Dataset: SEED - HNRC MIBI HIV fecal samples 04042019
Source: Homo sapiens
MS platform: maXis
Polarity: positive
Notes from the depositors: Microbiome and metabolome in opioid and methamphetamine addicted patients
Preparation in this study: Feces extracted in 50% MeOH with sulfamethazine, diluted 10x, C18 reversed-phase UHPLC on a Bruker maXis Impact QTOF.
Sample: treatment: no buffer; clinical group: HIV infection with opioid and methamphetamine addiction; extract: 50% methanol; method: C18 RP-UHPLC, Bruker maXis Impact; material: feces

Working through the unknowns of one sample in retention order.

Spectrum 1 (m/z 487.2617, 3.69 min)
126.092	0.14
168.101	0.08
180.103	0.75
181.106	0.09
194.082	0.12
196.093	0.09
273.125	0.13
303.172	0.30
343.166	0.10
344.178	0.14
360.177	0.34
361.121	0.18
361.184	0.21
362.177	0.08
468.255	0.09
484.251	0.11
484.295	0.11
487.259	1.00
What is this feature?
Fragments with one fitting formula: 126.092 C7H12NO+.

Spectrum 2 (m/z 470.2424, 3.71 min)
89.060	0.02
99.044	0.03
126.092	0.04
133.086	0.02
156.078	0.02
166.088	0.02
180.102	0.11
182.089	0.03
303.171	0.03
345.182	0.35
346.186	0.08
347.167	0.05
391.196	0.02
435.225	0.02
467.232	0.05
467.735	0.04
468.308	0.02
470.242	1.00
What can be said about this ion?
Fragments with one fitting formula: 133.086 C6H13O3+, 126.092 C7H12NO+.

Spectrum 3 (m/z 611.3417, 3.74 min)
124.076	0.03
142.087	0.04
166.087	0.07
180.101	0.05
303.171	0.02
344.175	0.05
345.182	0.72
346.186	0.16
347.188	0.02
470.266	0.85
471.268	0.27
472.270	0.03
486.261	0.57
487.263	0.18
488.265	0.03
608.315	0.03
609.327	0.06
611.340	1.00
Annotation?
Not annotated.

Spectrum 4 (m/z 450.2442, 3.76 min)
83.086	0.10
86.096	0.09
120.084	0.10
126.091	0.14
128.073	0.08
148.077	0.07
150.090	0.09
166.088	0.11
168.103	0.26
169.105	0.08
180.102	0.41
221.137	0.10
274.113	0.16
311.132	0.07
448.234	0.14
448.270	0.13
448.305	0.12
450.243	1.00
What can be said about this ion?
Fragments with one fitting formula: 168.103 C9H14NO2+, 83.086 C6H11+.

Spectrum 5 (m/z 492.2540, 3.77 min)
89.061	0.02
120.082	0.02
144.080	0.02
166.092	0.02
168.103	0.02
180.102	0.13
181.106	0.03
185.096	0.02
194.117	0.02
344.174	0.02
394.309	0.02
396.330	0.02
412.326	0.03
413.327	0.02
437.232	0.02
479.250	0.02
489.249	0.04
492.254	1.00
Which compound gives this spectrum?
Fragments with one fitting formula: 120.082 C8H10N+. Commonly read as 120.082 (phenylalanine immonium), though other structures fit.

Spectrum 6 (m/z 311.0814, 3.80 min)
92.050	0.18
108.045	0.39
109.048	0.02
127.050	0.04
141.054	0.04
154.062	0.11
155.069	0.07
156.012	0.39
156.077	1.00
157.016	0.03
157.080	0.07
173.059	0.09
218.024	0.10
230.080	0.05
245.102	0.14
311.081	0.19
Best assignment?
[M+H]+ of C12H14N4O4S, probably Sulfadimethoxine, COc1cc(NS(=O)(=O)c2ccc(N)cc2)nc(OC)n1. Likely class: Benzene and substituted derivatives.
Chance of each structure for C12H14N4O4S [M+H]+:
- Sulfadimethoxine, COc1cc(NS(=O)(=O)c2ccc(N)cc2)nc(OC)n1, p=0.79
- sulphamoprine, COc1cc(OC)nc(NS(=O)(=O)c2ccc(N)cc2)n1, p=0.09
- Sulfadoxine, COc1ncnc(NS(=O)(=O)c2ccc(N)cc2)c1OC, p=0.05
- none of these, p=0.07
Peak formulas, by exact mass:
- 92.050 C6H6N+ (piece *c1ccc(N)cc1)
- 108.045 C6H6NO+
- 154.062 C6H8N3O2+ (piece *Nc1cc(OC)nc(OC)n1)
- 156.012 C6H6NO2S+ (piece *S(=O)(=O)c1ccc(N)cc1)
- 156.077 C6H10N3O2+ (piece *Nc1cc(OC)nc(OC)n1)
- 218.024 C6H8N3O4S+ (piece *S(=O)(=O)Nc1cc(OC)nc(OC)n1)
- 311.081 C12H15N4O4S+ (precursor)

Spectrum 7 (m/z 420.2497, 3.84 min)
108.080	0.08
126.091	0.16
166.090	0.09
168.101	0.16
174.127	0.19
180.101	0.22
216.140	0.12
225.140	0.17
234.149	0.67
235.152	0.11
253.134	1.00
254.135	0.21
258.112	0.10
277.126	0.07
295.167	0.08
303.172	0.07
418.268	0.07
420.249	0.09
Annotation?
Ion formula probably C22H34N3O5+. A better scan would help confirm this.

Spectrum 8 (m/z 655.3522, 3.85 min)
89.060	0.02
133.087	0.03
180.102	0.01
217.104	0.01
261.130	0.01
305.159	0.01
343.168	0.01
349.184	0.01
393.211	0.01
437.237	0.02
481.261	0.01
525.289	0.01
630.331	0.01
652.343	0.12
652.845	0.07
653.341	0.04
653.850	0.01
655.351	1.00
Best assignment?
Ion formula probably C30H55O15+. A better scan would help confirm this.

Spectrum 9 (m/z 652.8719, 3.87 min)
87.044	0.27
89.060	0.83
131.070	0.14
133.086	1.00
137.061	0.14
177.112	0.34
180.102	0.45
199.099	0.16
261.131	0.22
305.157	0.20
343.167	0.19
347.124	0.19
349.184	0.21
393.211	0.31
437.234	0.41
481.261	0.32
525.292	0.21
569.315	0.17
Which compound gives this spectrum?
Fragments with one fitting formula: 89.060 C4H9O2+, 87.044 C4H7O2+. Commonly read as 89.060 (polyethylene glycol unit), though other structures fit.

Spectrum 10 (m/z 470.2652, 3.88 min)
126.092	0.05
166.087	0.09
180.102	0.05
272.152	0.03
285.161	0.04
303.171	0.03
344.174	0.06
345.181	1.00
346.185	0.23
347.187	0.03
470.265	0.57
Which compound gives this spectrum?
Fragments with one fitting formula: 126.092 C7H12NO+. Tentative formulas, best first: C26H36N3O5+ 0.47.

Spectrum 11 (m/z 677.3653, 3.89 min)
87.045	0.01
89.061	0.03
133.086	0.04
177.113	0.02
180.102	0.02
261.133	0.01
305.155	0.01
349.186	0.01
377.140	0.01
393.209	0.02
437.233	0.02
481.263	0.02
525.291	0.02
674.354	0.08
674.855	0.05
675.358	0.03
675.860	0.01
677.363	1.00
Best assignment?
Fragments with one fitting formula: 87.045 C4H7O2+.

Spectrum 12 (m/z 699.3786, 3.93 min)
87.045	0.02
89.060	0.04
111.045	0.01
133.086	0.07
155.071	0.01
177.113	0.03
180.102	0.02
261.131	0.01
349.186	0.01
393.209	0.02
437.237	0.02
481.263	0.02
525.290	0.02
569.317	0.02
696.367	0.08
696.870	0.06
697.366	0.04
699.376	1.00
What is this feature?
Fragments with one fitting formula: 155.071 C8H11O3+, 133.086 C6H13O3+, 111.045 C6H7O2+, 89.060 C4H9O2+, 87.045 C4H7O2+. Commonly read as 133.086 (polyethylene glycol unit), 89.060 (polyethylene glycol unit), though other structures fit.

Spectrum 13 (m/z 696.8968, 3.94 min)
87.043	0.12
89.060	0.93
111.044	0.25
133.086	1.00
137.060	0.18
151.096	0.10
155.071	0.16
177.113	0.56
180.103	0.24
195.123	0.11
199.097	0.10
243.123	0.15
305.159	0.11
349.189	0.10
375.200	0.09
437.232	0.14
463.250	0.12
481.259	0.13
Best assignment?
Fragments with one fitting formula: 155.071 C8H11O3+, 137.060 C8H9O2+, 89.060 C4H9O2+. Commonly read as 89.060 (polyethylene glycol unit), though other structures fit.

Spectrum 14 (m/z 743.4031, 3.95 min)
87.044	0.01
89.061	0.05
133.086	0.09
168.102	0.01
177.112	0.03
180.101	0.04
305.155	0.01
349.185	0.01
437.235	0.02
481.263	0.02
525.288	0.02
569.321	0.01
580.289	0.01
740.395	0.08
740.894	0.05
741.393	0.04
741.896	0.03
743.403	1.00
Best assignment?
Fragments with one fitting formula: 89.061 C4H9O2+, 87.044 C4H7O2+. Commonly read as 89.061 (polyethylene glycol unit), though other structures fit.

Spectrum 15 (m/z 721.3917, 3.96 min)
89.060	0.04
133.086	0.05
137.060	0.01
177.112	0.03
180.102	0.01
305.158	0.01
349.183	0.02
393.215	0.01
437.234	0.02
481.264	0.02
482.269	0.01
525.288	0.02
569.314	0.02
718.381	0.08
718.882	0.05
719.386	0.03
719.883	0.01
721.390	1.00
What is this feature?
Fragments with one fitting formula: 133.086 C6H13O3+, 89.060 C4H9O2+. Commonly read as 133.086 (polyethylene glycol unit), 89.060 (polyethylene glycol unit), though other structures fit.

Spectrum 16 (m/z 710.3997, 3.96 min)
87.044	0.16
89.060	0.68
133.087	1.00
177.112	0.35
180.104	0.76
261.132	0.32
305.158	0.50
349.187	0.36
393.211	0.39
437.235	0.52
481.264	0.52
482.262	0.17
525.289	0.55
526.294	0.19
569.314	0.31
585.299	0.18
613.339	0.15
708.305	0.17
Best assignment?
Fragments with one fitting formula: 133.087 C6H13O3+, 89.060 C4H9O2+, 87.044 C4H7O2+. Commonly read as 133.087 (polyethylene glycol unit), 89.060 (polyethylene glycol unit), though other structures fit.

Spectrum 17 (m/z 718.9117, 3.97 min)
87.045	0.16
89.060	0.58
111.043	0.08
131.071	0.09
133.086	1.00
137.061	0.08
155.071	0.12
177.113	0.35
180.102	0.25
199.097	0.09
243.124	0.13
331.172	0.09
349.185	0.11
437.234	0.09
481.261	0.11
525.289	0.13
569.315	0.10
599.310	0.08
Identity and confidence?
Fragments with one fitting formula: 155.071 C8H11O3+, 133.086 C6H13O3+, 131.071 C6H11O3+, 89.060 C4H9O2+, 87.045 C4H7O2+. Commonly read as 133.086 (polyethylene glycol unit), 89.060 (polyethylene glycol unit), though other structures fit.

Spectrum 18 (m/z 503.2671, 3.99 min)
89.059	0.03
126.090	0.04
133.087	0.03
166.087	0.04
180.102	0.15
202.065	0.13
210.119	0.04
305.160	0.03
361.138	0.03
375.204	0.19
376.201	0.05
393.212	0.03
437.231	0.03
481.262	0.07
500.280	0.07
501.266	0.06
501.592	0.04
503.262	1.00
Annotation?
Fragments with one fitting formula: 166.087 C9H12NO2+, 89.059 C4H9O2+.

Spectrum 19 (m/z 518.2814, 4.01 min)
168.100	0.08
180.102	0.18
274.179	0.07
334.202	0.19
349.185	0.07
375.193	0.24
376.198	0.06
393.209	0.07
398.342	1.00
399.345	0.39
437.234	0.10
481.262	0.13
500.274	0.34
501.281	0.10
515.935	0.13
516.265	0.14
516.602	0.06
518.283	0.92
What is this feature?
Unknown.

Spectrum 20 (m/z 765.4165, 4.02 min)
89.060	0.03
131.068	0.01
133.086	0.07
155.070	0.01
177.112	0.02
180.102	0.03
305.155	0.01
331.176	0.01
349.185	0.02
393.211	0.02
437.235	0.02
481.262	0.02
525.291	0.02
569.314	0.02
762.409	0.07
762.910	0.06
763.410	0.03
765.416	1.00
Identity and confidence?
Fragments with one fitting formula: 133.086 C6H13O3+, 89.060 C4H9O2+. Commonly read as 133.086 (polyethylene glycol unit), 89.060 (polyethylene glycol unit), though other structures fit.

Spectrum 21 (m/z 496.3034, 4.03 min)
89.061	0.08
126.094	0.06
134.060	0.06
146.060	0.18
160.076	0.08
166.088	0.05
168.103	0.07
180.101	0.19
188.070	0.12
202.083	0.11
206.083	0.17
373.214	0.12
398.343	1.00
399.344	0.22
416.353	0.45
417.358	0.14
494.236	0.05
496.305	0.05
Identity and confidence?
Composition C23H47NO8P+; not identified further. A better scan would help confirm this. Some main peaks are unassigned, so the spectrum may be mixed.

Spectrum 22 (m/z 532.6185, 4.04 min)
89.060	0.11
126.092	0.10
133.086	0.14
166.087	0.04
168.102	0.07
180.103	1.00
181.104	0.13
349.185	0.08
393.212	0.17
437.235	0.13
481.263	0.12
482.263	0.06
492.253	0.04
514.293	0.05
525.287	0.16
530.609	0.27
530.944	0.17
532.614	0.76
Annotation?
Fragments with one fitting formula: 133.086 C6H13O3+, 126.092 C7H12NO+, 89.060 C4H9O2+.

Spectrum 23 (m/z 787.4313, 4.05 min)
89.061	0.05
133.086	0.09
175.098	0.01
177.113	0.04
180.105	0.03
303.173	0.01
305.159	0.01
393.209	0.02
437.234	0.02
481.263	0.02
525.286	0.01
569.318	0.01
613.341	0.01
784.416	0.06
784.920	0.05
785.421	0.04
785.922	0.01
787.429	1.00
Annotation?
Unassigned.

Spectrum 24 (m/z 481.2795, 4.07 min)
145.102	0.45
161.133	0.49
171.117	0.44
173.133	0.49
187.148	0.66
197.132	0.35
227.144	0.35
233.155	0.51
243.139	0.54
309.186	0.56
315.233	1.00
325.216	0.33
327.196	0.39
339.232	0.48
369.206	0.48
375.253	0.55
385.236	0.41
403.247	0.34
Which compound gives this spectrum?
Ion formula probably C26H41O8+.
Peak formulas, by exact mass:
- 145.102 C11H13+
- 161.133 C12H17+
- 171.117 C13H15+
- 173.133 C13H17+
- 187.148 C14H19+
- 227.144 C16H19O+
- 233.155 C15H21O2+
- 243.139 C16H19O2+
- 315.233 C21H31O2+ (C5H10O6 lost)
- 339.232 C23H31O2+ (C3H10O6 lost)
- 369.206 C23H29O4+ (C3H12O4 lost)
- 375.253 C23H35O4+ (C3H6O4 lost)
- 403.247 C24H35O5+ (C2H6O3 lost)

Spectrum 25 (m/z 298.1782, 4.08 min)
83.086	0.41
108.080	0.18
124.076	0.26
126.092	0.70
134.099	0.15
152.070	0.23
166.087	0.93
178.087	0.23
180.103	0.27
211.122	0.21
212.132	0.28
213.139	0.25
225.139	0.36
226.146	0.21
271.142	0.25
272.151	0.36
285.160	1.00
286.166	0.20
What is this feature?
Fragments with one fitting formula: 126.092 C7H12NO+, 108.080 C7H10N+, 83.086 C6H11+.
